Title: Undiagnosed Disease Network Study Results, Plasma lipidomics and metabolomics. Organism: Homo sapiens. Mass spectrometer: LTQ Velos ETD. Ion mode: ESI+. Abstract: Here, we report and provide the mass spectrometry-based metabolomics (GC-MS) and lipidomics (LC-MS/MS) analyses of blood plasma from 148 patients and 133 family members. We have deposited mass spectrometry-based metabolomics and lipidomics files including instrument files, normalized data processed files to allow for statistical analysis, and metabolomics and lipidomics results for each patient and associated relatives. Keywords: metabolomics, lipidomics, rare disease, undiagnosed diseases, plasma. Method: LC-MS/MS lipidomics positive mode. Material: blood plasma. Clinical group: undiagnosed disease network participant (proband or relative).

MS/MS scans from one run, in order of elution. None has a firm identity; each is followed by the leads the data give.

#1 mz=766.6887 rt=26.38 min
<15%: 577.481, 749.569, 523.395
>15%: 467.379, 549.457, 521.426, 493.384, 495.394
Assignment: Ion formula probably C47H92NO6+. A better scan would help confirm this. Some main peaks are unassigned, so the spectrum may be mixed.

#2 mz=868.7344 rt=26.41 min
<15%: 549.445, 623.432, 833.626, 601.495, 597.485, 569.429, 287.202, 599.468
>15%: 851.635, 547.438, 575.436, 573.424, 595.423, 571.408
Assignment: Ion formula probably C55H98NO6+. Some main peaks are unassigned, so the spectrum may be mixed.

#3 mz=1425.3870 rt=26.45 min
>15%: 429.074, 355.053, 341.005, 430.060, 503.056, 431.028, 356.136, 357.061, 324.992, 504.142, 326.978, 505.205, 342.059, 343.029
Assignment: Reads as siloxane background ion. A better scan would help confirm this.

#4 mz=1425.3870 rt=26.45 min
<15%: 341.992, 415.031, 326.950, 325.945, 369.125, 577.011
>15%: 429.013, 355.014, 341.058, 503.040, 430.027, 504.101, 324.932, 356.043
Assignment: Reads as siloxane background ion. A better scan would help confirm this.

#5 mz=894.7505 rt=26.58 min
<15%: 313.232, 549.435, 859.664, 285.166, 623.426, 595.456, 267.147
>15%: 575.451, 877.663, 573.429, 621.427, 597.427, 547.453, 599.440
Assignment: Ion formula probably C57H100NO6+. Some main peaks are unassigned, so the spectrum may be mixed.

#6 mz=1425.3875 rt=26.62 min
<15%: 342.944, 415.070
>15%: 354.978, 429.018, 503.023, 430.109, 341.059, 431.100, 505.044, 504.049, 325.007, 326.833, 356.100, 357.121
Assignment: Reads as siloxane background ion. A better scan would help confirm this.

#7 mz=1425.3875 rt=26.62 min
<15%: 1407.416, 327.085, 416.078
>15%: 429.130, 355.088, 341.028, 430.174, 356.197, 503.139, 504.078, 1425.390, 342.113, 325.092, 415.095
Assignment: Reads as siloxane background ion. A better scan would help confirm this.

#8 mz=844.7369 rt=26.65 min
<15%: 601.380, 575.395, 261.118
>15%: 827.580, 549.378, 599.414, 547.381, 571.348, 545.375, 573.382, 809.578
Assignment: Ion formula probably C53H98NO6+. Some main peaks are unassigned, so the spectrum may be mixed.
